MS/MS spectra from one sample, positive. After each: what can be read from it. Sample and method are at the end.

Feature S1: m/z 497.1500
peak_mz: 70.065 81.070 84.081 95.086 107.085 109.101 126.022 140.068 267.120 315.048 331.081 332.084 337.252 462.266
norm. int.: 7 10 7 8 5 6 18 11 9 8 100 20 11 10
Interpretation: Small ions: 109.101 C8H13+, 107.085 C8H11+, 95.086 C7H11+, 84.081 C5H10N+, 81.070 C6H9+, 70.065 C4H8N+. tR 3.8 min.

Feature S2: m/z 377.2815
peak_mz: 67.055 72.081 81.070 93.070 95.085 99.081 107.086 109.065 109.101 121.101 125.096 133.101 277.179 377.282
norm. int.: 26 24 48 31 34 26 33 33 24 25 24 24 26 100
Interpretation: Small ions: 109.101 C8H13+, 107.086 C8H11+, 95.085 C7H11+, 93.070 C7H9+, 81.070 C6H9+, 72.081 C4H10N+, 67.055 C5H7+. Formula candidates: C22H37N2O3+ (score 0.38, explains 96%). tR 3.8 min.

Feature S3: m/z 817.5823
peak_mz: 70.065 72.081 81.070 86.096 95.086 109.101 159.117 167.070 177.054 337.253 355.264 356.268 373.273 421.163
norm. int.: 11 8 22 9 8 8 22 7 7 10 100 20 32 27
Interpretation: Small ions: 159.117 C12H15+, 109.101 C8H13+, 95.086 C7H11+, 86.096 C5H12N+, 81.070 C6H9+, 72.081 C4H10N+, 70.065 C4H8N+. tR 4.0 min.

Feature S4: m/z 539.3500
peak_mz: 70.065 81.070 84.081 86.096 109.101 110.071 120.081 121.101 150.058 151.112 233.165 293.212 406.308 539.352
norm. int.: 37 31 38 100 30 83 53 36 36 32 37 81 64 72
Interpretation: Small ions: 151.112 C10H15O+, 120.081 C8H10N+, 109.101 C8H13+, 86.096 C5H12N+, 84.081 C5H10N+, 81.070 C6H9+, 70.065 C4H8N+. tR 3.4 min.

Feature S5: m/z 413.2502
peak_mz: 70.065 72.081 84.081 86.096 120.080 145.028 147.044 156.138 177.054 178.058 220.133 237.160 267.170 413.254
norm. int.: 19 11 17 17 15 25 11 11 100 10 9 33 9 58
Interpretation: Small ions: 120.080 C8H10N+, 86.096 C5H12N+, 84.081 C5H10N+, 72.081 C4H10N+, 70.065 C4H8N+. tR 3.0 min.

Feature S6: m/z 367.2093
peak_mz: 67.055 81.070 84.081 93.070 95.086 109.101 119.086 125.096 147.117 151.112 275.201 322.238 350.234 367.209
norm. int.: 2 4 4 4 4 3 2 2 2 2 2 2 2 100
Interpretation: Small ions: 147.117 C11H15+, 119.086 C9H11+, 109.101 C8H13+, 95.086 C7H11+, 93.070 C7H9+, 84.081 C5H10N+, 81.070 C6H9+, 67.055 C5H7+. tR 3.9 min.

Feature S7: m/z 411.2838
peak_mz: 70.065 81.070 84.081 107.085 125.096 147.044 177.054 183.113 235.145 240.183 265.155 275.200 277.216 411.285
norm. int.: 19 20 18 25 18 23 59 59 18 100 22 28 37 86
ann: [C4H8N+] [C6H9+] [C5H10N+] [C8H11+] [C8H13O+] [C9H7O2+] [C10H9O3+] [C9H15N2O2+] [C13H19N2O2+] - [C14H21N2O3+] [C18H27O2+] [C18H29O2+] [C22H39N2O5+ (precursor)]
Interpretation: Tentative composition C22H39N2O5+. Estimated probability 0.53. tR 3.1 min.

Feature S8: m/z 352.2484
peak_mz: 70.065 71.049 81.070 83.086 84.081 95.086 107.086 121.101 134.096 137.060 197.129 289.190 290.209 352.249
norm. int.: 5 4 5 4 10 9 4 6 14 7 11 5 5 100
ann: [C4H8N+] [C4H7O+] [C6H9+] [C6H11+] [C5H10N+] [C7H11+] [C8H11+] - [C9H12N+] [C8H9O2+] - - - [C20H34NO4+ (precursor)]
Interpretation: Tentative composition C20H34NO4+. Estimated probability 0.83. tR 3.0 min.

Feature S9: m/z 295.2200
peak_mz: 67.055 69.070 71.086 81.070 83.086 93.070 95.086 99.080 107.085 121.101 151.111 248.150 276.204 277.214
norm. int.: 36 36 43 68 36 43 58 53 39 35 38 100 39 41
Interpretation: Small ions: 107.085 C8H11+, 95.086 C7H11+, 93.070 C7H9+, 83.086 C6H11+, 81.070 C6H9+, 71.086 C5H11+, 69.070 C5H9+, 67.055 C5H7+. tR 3.0 min.

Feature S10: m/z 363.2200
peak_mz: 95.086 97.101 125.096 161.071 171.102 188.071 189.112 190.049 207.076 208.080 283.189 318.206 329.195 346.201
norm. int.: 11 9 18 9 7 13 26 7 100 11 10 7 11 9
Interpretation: Small ions: 171.102 C9H15O3+, 97.101 C7H13+, 95.086 C7H11+. tR 4.1 min.

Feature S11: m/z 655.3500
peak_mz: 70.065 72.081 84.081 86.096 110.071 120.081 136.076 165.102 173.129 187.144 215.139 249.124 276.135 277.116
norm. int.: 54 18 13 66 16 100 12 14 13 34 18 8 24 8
ann: [C4H8N+] [C4H10N+] [C5H10N+] [C5H12N+] [C5H8N3+] [C8H10N+] [C8H10NO+] [C9H13N2O+] [C8H17N2O2+] [C9H19N2O2+] [C10H19N2O3+] [C13H17N2O3+] [C14H18N3O3+] -
Interpretation: Ion C33H47N6O8+, likely [M+H]+ of C33H46N6O8; structure open. Class: Carboxylic acids and derivatives. Estimated probability 0.88. tR 3.1 min.

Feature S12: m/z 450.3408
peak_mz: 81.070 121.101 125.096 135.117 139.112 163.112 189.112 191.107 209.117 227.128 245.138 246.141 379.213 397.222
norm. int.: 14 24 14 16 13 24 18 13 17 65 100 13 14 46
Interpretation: Small ions: 135.117 C10H15+, 81.070 C6H9+. tR 3.8 min.

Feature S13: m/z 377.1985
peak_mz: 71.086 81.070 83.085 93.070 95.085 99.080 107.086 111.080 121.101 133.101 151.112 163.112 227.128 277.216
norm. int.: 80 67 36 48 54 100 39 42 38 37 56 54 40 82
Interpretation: Small ions: 107.086 C8H11+, 95.085 C7H11+, 93.070 C7H9+, 83.085 C6H11+, 81.070 C6H9+, 71.086 C5H11+. tR 3.3 min.

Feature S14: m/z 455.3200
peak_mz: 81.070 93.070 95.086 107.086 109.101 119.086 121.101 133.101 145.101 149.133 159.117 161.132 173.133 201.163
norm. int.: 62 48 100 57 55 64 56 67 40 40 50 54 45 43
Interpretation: Small ions: 173.133 C13H17+, 161.132 C12H17+, 159.117 C12H15+, 149.133 C11H17+, 145.101 C11H13+, 119.086 C9H11+, 109.101 C8H13+, 107.086 C8H11+, 95.086 C7H11+, 93.070 C7H9+, 81.070 C6H9+. tR 4.1 min.

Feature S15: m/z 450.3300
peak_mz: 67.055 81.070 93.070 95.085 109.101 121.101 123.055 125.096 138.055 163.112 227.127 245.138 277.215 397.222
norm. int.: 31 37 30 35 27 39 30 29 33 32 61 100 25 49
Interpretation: Small ions: 109.101 C8H13+, 95.085 C7H11+, 93.070 C7H9+, 81.070 C6H9+, 67.055 C5H7+. tR 3.8 min.

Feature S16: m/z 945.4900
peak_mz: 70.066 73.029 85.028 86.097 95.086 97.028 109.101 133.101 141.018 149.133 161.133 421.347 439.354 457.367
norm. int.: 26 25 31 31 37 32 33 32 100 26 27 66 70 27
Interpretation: Small ions: 161.133 C12H17+, 149.133 C11H17+, 109.101 C8H13+, 95.086 C7H11+, 86.097 C5H12N+, 85.028 C4H5O2+, 73.029 C3H5O2+, 70.066 C4H8N+. tR 3.3 min.

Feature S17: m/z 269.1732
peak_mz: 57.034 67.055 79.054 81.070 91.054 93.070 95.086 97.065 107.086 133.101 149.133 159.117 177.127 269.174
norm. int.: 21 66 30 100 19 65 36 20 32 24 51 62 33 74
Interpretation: Small ions: 149.133 C11H17+, 107.086 C8H11+, 95.086 C7H11+, 93.070 C7H9+, 91.054 C7H7+, 81.070 C6H9+, 79.054 C6H7+, 67.055 C5H7+, 57.034 C3H5O+. tR 3.8 min.

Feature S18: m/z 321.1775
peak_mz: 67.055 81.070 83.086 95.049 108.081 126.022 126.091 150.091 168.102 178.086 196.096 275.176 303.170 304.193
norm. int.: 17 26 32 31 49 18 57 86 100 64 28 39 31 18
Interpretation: Small ions: 108.081 C7H10N+, 83.086 C6H11+, 81.070 C6H9+, 67.055 C5H7+. Formula candidates: C15H26N2NaO4+ (score 0.09, explains 91%). tR 3.2 min.

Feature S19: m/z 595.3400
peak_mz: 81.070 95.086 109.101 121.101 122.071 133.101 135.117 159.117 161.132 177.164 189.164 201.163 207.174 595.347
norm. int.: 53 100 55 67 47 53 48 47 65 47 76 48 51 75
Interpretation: Small ions: 161.132 C12H17+, 159.117 C12H15+, 135.117 C10H15+, 109.101 C8H13+, 95.086 C7H11+, 81.070 C6H9+. tR 4.2 min.

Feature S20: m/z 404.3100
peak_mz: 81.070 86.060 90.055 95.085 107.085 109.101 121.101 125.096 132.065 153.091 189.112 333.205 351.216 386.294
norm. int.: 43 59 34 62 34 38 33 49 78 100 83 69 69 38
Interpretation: Small ions: 132.065 C5H10NO3+, 109.101 C8H13+, 107.085 C8H11+, 95.085 C7H11+, 90.055 C3H8NO2+, 86.060 C4H8NO+, 81.070 C6H9+. tR 4.0 min.

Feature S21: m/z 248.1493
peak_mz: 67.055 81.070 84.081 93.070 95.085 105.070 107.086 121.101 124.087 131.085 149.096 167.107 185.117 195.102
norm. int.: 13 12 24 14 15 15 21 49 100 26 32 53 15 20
ann: [C5H7+] [C6H9+] - [C7H9+] [C7H11+] [C8H9+] [C8H11+] - - [C10H11+] [C10H13O+ loss of CH9NO4] [C10H15O2+ loss of CH7NO3] [C10H17O3+ loss of CH5NO2] [C11H15O3+ loss of 2 H2O + NH3]
Interpretation: The ion is C11H22NO5+. Estimated probability 1.00. tR 3.1 min.

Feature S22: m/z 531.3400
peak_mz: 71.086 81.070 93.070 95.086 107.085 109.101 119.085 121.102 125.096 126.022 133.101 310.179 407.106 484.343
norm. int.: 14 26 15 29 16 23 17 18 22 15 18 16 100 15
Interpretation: Small ions: 119.085 C9H11+, 109.101 C8H13+, 107.085 C8H11+, 95.086 C7H11+, 93.070 C7H9+, 81.070 C6H9+, 71.086 C5H11+. tR 4.2 min.

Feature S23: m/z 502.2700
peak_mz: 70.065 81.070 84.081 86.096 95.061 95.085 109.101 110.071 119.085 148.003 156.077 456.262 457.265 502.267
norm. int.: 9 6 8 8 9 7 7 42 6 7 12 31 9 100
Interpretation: Small ions: 119.085 C9H11+, 109.101 C8H13+, 95.085 C7H11+, 95.061 C5H7N2+, 86.096 C5H12N+, 84.081 C5H10N+, 81.070 C6H9+, 70.065 C4H8N+. Formula candidates: C30H36N3O4+ (score 0.29, explains 95%). tR 3.4 min.

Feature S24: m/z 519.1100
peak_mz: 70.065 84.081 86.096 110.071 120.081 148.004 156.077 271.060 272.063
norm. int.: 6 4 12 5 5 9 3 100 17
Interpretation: Small ions: 86.096 C5H12N+, 70.065 C4H8N+. tR 3.0 min.

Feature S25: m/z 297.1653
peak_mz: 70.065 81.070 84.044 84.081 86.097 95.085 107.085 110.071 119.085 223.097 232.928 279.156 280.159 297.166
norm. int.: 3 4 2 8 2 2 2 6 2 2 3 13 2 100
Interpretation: Losses from the precursor: H2O to 279.156. Small ions: 119.085 C9H11+, 107.085 C8H11+, 95.085 C7H11+, 86.097 C5H12N+, 84.081 C5H10N+, 84.044 C4H6NO+, 81.070 C6H9+, 70.065 C4H8N+. tR 2.9 min.

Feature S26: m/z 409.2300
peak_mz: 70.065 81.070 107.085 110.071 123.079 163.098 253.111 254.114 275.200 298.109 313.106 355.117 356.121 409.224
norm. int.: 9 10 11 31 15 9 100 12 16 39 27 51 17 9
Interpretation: Small ions: 107.085 C8H11+, 81.070 C6H9+, 70.065 C4H8N+. tR 3.1 min.

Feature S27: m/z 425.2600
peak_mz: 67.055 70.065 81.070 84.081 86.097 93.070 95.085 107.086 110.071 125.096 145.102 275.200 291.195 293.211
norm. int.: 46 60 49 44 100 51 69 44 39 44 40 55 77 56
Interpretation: Small ions: 145.102 C11H13+, 107.086 C8H11+, 95.085 C7H11+, 93.070 C7H9+, 86.097 C5H12N+, 84.081 C5H10N+, 81.070 C6H9+, 70.065 C4H8N+, 67.055 C5H7+. tR 3.5 min.

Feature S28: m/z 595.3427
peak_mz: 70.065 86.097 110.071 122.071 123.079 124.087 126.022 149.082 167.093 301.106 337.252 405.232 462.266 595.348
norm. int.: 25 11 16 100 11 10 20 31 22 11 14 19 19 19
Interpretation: Small ions: 86.097 C5H12N+, 70.065 C4H8N+. tR 3.7 min.

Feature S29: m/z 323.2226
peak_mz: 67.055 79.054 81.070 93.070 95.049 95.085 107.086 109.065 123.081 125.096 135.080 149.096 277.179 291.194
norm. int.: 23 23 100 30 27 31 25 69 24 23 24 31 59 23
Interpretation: Small ions: 149.096 C10H13O+, 107.086 C8H11+, 95.085 C7H11+, 93.070 C7H9+, 81.070 C6H9+, 79.054 C6H7+, 67.055 C5H7+. tR 3.8 min.

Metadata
Sample origin: Mus musculus
Acquired on: Q Exactive
Preparation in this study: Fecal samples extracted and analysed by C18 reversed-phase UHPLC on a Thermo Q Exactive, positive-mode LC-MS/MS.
Run details: material: feces; latitude and longitude as deposited: 42.06 N, 87.67 W; time: before sleep disruption; treatment: sleep disruption; medium: regular chow diet; strain: C57BL/6N; method: C18 RP UHPLC, Q Exactive, positive mode
Project: ONR MouseStudy
